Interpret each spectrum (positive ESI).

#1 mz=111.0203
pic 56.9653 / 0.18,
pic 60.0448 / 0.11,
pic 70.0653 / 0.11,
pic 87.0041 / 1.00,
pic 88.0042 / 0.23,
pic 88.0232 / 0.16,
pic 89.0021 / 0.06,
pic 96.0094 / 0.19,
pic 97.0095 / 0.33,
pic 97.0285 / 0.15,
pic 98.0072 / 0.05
Unassigned. RT 5.5 min.

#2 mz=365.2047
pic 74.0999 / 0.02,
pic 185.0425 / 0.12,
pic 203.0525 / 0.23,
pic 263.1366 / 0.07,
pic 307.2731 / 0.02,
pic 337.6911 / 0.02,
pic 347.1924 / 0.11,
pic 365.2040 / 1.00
Ion formula C17H30N2NaO5+; adduct and structure open. Another ion of the same compound would help confirm this. RT 5.6 min.

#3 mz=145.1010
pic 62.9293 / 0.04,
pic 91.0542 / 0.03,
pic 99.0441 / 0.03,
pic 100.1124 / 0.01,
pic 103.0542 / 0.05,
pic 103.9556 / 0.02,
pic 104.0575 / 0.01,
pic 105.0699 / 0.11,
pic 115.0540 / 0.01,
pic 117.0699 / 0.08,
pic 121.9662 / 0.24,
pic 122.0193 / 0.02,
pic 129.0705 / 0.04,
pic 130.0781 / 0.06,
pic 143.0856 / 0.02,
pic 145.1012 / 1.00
Main product ions: 117.0699 C9H9+, 105.0699 C8H9+, 103.0542 C8H7+. Ion formula C11H13+; adduct and structure open. Confidence 1.00. RT 5.7 min.

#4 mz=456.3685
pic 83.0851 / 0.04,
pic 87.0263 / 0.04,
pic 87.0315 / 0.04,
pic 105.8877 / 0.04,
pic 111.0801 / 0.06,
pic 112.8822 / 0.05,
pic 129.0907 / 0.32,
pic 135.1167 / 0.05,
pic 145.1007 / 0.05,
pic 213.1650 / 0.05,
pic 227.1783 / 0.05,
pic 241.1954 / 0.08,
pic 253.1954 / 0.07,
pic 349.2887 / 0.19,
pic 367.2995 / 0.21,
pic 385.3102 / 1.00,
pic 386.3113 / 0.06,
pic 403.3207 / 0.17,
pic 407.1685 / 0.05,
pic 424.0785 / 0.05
Fragments: 403.3207 C26H43O3+, 385.3102 C26H41O2+, 367.2995 C26H39O+, 241.1954 C18H25+, 129.0907 C7H13O2+, 111.0801 C7H11O+. Likely CC(CCC(O)CCO)C1CCC2C3C(O)CC4CC(O)CCC4(C)C3CC(O)C12C or a close isomer (C26H46O5, [M+NH4]+). Confidence 0.86. RT 5.5 min.
Possible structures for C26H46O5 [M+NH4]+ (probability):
25% CC(O)C(O)CCC(C)C1CCC2C3C(O)CC4CC(O)CCC4(C)C3CC(O)C12C
22% CC(CCC(O)CCO)C1CCC2C3C(O)CC4CC(O)CCC4(C)C3CC(O)C12C
3% CC(CC(O)CCCO)C1CCC2C3C(O)CC4CC(O)CCC4(C)C3CC(O)C12C
50% not listed

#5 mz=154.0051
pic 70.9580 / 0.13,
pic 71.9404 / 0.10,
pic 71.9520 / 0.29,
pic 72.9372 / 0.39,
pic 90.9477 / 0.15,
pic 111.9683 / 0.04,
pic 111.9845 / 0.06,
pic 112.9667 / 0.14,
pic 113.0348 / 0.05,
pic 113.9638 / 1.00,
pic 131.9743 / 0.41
Reads as inorganic or metal-containing ion. Confidence 0.80. RT 5.6 min.

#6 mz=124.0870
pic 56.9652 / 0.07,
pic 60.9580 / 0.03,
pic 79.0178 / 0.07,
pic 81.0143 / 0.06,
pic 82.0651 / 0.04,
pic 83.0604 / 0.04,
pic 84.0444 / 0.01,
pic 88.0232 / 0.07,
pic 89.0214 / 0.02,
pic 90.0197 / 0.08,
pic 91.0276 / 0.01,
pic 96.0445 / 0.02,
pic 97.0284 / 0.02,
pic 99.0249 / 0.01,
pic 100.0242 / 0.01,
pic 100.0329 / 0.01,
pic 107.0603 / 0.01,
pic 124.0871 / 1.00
Assigned ions: 83.0604 C4H7N2+, 82.0651 C5H8N+. Ion formula probably C6H10N3+. RT 5.6 min.

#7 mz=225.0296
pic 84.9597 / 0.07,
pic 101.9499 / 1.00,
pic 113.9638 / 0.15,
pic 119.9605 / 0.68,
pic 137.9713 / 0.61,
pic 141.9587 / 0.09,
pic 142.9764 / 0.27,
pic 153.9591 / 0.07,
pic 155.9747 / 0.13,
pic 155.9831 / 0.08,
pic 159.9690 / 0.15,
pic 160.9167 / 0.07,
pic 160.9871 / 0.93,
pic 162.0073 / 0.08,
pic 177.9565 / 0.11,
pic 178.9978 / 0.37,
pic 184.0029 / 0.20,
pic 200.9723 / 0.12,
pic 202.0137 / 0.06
Reads as inorganic or metal-containing ion. Confidence 0.80. RT 5.5 min.

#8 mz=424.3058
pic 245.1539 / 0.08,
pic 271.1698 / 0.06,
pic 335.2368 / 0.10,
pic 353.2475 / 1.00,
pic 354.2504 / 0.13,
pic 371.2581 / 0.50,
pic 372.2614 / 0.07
Fragment formulas: 371.2581 C24H35O3+, 353.2475 C24H33O2+, 335.2368 C24H31O+. Likely 3-Dehydrocholic acid, CC(CCC(=O)O)C1CCC2C3C(O)CC4CC(=O)CCC4(C)C3CC(O)C12C or a close isomer (C24H38O5, [M+NH4]+). Likely class: Steroids and steroid derivatives. Confidence 0.84. RT 5.4 min.
Possible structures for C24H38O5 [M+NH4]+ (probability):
38% 3-Dehydrocholic acid, CC(CCC(=O)O)C1CCC2C3C(O)CC4CC(=O)CCC4(C)C3CC(O)C12C
62% not listed

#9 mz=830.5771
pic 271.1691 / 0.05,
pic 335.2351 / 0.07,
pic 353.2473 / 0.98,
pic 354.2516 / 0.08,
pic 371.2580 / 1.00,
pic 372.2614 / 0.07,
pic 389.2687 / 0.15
Likely 3-Dehydrocholic acid, CC(CCC(=O)O)C1CCC2C3C(O)CC4CC(=O)CCC4(C)C3CC(O)C12C or a close isomer (C24H38O5, [2M+NH4]+). Another ion of the same compound would help confirm this. Confidence 0.77. RT 5.4 min.

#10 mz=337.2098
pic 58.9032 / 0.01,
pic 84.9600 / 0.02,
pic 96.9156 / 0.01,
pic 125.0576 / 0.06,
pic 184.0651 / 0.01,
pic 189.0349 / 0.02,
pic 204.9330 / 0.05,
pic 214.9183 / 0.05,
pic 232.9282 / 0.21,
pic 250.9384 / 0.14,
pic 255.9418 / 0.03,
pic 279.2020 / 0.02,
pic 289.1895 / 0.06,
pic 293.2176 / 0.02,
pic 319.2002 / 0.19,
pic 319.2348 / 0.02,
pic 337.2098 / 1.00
Peaks explained: 319.2002 C16H28N2NaO3+, 289.1895 C15H26N2NaO2+. Ion formula probably C16H30N2NaO4+. RT 5.5 min.

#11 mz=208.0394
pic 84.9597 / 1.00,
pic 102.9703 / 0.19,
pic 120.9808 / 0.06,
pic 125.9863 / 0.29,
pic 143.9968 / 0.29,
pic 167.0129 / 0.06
Probably not a sample metabolite as such: calcium adduct ion, CaC7H10N3O2+. Confidence 0.80. RT 5.5 min.

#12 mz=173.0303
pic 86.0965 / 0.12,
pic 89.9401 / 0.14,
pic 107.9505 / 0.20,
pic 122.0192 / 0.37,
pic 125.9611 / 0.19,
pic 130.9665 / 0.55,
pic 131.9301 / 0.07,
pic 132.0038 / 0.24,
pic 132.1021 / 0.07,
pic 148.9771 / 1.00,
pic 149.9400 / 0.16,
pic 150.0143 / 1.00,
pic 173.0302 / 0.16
Reads as inorganic or metal-containing ion. Confidence 0.80. RT 5.5 min.

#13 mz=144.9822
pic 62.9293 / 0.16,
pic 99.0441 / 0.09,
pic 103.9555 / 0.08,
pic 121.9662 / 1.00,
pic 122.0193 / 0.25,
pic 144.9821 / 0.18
Reads as inorganic or metal-containing ion. Confidence 0.80. RT 5.6 min.

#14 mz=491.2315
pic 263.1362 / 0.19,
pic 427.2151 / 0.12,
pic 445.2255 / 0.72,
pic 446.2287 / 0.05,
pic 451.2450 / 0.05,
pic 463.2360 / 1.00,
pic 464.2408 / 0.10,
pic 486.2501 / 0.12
Losses from the precursor: CO to 463.2360, CH2O2 to 445.2255, CH2O2 + H2O to 427.2151. RT 5.4 min.

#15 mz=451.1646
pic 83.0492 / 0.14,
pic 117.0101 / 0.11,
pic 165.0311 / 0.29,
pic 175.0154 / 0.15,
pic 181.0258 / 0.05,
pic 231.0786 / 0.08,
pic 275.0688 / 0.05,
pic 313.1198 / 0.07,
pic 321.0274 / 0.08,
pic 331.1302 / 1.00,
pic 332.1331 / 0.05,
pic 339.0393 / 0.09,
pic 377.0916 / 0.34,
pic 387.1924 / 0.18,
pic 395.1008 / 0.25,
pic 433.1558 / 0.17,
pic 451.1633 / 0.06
Tentative formulas, best first: C19H33O8P2+, score 0.83; C24H29NaO5P+, score 0.14. If right, neutral C19H32O8P2, [M+H]+. If C19H33O8P2+: fragments: 395.1008 C15H25O8P2+, 377.0916 C15H23O7P2+, 339.0393 C11H17O8P2+, 175.0154 C6H8O4P+, 165.0311 C5H10O4P+, 83.0492 C5H7O+. Losses from the precursor: C4H8 to 395.1008. RT 5.6 min.

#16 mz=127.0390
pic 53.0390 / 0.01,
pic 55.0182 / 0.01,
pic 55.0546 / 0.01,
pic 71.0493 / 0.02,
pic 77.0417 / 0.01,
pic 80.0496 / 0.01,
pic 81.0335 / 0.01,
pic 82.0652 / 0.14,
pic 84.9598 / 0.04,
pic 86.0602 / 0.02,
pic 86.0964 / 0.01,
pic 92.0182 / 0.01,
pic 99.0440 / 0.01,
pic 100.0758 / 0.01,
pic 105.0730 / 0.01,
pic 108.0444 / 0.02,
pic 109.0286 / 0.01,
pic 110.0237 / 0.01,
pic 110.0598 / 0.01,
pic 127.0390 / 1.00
Assigned ions: 109.0286 C6H5O2+, 81.0335 C5H5O+, 71.0493 C4H7O+. Ion formula C6H7O3+; adduct and structure open. RT 5.4 min.

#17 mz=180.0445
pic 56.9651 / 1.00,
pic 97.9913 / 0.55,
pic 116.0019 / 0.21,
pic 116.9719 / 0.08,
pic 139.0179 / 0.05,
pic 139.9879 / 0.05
Probably not a sample metabolite as such: calcium adduct ion, CaC6H10N3O+. Confidence 0.94. RT 5.6 min.

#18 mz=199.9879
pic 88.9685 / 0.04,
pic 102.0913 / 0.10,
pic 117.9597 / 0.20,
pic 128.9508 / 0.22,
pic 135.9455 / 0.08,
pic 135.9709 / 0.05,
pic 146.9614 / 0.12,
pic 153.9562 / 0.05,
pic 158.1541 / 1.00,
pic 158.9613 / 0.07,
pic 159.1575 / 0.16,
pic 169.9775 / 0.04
Reads as inorganic or metal-containing ion. Confidence 0.80. RT 5.5 min.

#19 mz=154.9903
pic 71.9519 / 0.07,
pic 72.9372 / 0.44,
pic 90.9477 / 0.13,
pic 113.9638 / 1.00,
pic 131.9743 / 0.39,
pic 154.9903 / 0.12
Reads as inorganic or metal-containing ion. Confidence 0.80. RT 5.4 min.

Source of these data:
Study organism: Mammalia
MS platform: Q Exactive
Study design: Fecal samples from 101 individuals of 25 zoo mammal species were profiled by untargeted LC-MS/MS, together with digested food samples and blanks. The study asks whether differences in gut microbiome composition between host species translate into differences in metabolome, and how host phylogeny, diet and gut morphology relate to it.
Material: in vitro digested food
Extract: 50% methanol
Method: LC-MS/MS, Q Exactive, DDA
Project: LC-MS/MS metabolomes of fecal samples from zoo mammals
